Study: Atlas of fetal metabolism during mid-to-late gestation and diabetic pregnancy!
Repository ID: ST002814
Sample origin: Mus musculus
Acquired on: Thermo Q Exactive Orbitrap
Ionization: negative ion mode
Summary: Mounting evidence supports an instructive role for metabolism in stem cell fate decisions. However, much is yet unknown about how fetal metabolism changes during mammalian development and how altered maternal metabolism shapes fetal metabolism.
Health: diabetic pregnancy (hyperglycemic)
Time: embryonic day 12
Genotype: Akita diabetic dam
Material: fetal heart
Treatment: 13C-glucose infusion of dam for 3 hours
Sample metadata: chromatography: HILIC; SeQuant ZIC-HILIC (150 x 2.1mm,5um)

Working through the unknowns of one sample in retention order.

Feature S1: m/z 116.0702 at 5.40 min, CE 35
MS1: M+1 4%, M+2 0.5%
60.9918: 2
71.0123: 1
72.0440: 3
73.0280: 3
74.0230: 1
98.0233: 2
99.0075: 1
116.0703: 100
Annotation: Mass differences fit C3H6 to 74.0230, C2H7N to 71.0123. No formula scored well. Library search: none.

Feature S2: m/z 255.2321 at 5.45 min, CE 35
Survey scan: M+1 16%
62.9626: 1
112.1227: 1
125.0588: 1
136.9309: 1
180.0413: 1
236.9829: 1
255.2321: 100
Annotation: Ion formula probably C16H31O2-.

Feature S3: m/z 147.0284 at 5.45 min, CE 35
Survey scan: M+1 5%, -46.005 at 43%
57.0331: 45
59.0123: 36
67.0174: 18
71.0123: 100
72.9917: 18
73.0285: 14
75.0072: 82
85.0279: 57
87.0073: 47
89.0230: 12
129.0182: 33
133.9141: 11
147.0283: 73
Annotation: Mass differences fit H2O to 129.0182, C2H4O2 to 87.0073, C2H2O3 to 73.0285. No formula scored well. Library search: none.

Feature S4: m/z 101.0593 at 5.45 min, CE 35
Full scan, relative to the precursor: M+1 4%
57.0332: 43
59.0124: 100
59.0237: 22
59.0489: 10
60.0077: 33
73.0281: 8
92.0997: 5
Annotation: Mass differences fit C2H2O to 59.0489, C3H6 to 59.0124. No formula scored well. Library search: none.

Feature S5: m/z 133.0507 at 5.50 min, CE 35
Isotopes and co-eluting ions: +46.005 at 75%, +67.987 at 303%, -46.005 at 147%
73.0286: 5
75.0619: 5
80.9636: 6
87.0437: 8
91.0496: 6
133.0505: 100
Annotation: Ion formula probably C5H9O4-.

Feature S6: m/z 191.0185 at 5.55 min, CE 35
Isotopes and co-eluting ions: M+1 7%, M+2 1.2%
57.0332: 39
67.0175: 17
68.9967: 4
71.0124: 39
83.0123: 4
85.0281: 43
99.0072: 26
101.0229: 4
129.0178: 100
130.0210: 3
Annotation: Ion formula probably C6H7O7-. A better scan would help confirm this.

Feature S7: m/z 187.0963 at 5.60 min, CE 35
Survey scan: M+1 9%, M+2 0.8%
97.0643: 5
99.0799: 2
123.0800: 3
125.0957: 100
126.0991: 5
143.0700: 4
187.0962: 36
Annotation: Ion formula C9H15O4-; adduct and structure open. A better scan would help confirm this. Some main peaks are unassigned, so the spectrum may be mixed.

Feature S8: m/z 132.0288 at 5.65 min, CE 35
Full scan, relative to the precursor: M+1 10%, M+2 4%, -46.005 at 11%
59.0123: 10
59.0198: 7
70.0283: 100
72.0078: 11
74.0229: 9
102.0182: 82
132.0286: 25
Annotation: Mass differences fit CH2O to 102.0182, C2H4O2 to 72.0078. No formula scored well. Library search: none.
